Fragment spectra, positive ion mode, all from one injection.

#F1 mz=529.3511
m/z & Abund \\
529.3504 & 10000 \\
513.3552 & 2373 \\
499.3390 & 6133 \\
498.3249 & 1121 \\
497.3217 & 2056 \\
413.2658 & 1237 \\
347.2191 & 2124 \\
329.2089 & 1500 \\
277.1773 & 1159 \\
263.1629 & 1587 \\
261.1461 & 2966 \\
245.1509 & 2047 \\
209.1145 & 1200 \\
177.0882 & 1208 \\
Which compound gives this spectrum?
No confident match or formula. tR 335 s.

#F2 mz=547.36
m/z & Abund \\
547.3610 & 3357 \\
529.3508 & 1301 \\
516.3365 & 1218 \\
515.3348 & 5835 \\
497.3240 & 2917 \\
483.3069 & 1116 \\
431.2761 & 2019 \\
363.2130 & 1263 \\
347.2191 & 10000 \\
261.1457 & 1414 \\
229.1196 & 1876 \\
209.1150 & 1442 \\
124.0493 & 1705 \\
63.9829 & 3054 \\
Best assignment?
Unassigned. tR 336 s.

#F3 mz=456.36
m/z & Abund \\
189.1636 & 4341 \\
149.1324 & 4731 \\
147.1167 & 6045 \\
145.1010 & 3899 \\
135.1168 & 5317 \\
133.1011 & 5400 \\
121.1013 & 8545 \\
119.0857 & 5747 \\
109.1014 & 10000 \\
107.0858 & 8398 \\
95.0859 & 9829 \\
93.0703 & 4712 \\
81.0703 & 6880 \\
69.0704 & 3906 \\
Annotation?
By mass alone: 149.1324 C11H17+, 145.1010 C11H13+, 119.0857 C9H11+, 109.1014 C8H13+, 107.0858 C8H11+, 95.0859 C7H11+, 93.0703 C7H9+, 81.0703 C6H9+, 69.0704 C5H9+. tR 337 s.

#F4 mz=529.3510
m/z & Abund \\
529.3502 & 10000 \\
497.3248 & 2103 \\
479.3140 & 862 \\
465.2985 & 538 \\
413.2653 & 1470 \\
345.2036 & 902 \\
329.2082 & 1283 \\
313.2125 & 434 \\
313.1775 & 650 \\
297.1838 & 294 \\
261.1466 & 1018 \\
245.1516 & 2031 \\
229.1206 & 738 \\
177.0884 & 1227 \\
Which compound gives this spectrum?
No annotation. tR 337 s.

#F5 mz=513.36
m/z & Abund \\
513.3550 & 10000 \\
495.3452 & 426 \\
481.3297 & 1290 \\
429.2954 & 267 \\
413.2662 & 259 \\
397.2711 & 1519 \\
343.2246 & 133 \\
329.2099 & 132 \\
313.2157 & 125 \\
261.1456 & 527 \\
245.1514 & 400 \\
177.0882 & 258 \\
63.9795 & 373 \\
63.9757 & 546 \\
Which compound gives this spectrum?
Unknown. tR 337 s.

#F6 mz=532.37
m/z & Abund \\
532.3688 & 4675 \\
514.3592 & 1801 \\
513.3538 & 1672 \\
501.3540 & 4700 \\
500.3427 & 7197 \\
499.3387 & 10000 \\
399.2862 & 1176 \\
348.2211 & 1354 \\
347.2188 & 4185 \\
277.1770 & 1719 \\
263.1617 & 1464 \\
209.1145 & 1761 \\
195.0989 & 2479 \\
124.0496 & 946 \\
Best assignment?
Unknown. tR 337 s.

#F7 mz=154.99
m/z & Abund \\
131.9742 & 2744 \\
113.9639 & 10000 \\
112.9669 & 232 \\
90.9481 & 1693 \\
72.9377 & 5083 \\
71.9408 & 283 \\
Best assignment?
Likely inorganic or metal-containing ion. (p = 0.80). tR 338 s.

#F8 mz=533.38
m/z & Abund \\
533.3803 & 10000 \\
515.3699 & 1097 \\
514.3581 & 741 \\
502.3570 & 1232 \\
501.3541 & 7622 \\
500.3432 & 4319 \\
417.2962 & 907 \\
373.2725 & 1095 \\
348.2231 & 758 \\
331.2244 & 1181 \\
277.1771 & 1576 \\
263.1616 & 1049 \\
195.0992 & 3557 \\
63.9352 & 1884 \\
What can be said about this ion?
Not annotated. tR 338 s.

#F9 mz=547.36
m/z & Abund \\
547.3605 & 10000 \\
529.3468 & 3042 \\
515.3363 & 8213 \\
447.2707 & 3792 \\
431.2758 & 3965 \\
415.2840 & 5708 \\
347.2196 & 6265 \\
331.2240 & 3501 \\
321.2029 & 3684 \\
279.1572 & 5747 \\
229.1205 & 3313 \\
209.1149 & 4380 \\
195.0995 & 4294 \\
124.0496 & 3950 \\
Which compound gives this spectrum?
Unknown. tR 339 s.

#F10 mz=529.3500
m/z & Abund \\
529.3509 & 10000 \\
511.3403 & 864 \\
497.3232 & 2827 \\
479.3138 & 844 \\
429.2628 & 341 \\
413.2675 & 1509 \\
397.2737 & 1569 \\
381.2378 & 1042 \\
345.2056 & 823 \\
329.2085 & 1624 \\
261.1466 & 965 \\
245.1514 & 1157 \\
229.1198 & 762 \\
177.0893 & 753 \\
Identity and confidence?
No annotation. tR 341 s.

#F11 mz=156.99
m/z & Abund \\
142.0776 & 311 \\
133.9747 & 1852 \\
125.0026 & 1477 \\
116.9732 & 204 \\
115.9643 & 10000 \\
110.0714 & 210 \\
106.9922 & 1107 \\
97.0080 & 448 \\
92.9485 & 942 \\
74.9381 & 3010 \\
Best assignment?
Likely inorganic or metal-containing ion. This scan alone may not settle the call. (p = 0.74). tR 341 s.

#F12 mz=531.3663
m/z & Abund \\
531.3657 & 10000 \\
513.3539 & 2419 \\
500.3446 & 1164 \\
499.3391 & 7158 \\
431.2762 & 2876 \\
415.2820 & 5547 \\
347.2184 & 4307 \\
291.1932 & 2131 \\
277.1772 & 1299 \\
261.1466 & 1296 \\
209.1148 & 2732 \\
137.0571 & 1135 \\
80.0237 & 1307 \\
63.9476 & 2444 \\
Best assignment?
By mass alone: 80.0237 C3H2N3+. tR 341 s.

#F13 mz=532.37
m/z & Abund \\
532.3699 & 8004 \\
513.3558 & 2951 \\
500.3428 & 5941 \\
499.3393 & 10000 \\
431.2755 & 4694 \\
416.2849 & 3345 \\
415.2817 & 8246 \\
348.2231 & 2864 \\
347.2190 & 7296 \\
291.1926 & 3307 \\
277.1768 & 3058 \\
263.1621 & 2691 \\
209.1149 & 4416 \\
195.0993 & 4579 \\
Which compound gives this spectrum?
Best ion formula, uncertain: C32H51O6+. The selected precursor is its M+1 isotope peak. tR 341 s.

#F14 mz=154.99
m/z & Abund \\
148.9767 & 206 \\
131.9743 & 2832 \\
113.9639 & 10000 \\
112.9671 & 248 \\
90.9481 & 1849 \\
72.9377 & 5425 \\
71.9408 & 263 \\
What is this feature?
Likely inorganic or metal-containing ion. (p = 0.80). tR 342 s.

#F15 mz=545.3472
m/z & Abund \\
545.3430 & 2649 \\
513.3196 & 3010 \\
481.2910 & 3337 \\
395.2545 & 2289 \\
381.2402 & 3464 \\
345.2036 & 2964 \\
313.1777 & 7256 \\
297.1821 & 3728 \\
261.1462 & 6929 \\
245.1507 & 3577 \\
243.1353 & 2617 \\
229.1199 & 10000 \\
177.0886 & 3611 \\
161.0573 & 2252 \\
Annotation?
No annotation. tR 343 s.

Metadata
Species: Euphorbiaceae
Instrument: Q-Exactive Plus
Preparation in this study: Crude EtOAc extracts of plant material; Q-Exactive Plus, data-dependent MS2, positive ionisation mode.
Material: plant crude extract
Extract: ethyl acetate
Method: Q-Exactive Plus, ddMS2, positive mode
Setting: New Caledonia
Study: New Caledonian Euphorbiaceae part1
